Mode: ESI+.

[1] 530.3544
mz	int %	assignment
58.0300	7
70.0659	18	C4H8N+
72.0815	11	C4H10N+
74.0608	9	C3H8NO+
75.0772	6
84.0449	13	C4H6NO+
84.0812	10	C5H10N+
86.0970	100	C5H12N+
97.9978	8
101.0707	8	C4H9N2O+
127.0866	6	C6H11N2O+
132.0818	7	C9H10N+
157.1337	16	C8H17N2O+
169.1327	9
173.0914	8	C7H13N2O3+
180.1024	8	C10H14NO2+
185.1283	37	C9H17N2O2+
187.1446	69	C9H19N2O2+
188.9467	7
215.1390	27	C10H19N2O3+
240.1693	8
245.1862	14	C12H25N2O3+
268.1653	31	C13H22N3O3+
286.1765	20	C13H24N3O4+
316.3833	7
353.2548	7
381.2531	8
485.4195	9
515.7712	7
ID: Ion formula probably C25H48N5O7+. (p = 0.61). tR 198 s.
Structure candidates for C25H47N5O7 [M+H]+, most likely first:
  CCC(C)C(NC(=O)C(NC(=O)C(C)NC(=O)C(CC(C)C)NC(=O)C(N)CC(C)C)C(C)O)C(=O)O (0.06)
  CCC(C)C(NC(=O)C(N)C(C)O)C(=O)NC(C(=O)NC(C(=O)NC(C)C(=O)O)C(C)CC)C(C)CC (in silico) (0.04)
  CC(C)CC(N)C(=O)NC(C(=O)NC(C)C(=O)NC(CC(C)C)C(=O)NC(CC(C)C)C(=O)O)C(C)O (0.04)
  other (0.86)

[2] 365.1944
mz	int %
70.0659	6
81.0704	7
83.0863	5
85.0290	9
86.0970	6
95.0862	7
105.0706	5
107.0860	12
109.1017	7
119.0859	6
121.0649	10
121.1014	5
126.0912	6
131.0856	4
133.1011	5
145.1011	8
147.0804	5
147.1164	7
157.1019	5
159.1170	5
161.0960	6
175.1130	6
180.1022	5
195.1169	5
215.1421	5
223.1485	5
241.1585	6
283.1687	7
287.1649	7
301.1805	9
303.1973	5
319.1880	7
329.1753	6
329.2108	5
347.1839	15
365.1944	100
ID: Losses from the precursor: H2O to 347.1839. By mass alone: 159.1170 C12H15+, 157.1019 C12H13+, 145.1011 C11H13+, 133.1011 C10H13+, 131.0856 C10H11+, 126.0912 C7H12NO+, 121.0649 C8H9O+, 119.0859 C9H11+, 109.1017 C8H13+, 107.0860 C8H11+, 105.0706 C8H9+, 95.0862 C7H11+, 86.0970 C5H12N+, 85.0290 C4H5O2+, 81.0704 C6H9+. Possible markers: 86.0970 (leucine or isoleucine immonium). Ranked ion formulas (unconfirmed): C15H30ClN4O4+ (score 0.12, explains 86%); C19H26N4NaO2+ (score 0.09, explains 81%). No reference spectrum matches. tR 200 s.

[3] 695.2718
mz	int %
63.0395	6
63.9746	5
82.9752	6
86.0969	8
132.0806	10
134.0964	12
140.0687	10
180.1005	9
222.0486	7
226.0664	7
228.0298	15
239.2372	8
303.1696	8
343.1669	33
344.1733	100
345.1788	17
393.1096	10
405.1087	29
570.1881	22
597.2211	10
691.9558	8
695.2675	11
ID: By mass alone: 134.0964 C9H12N+, 132.0806 C9H10N+, 86.0969 C5H12N+. No formula scored well. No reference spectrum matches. tR 204 s.

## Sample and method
Source: Rattus norvegicus
Mass spectrometer: Q Exactive
This injection: extract: methanol-water methanol-water (1:1); strain: Sprague Dawley; latitude and longitude as deposited: 42.06 N, 87.67 W; material: feces; method: C18 reverse phase, positive mode, Q Exactive; time: time point 2; treatment: prebiotic diet (GOS and polydextrose)
Study: ONR Primary - Stool and Plasma
Keywords: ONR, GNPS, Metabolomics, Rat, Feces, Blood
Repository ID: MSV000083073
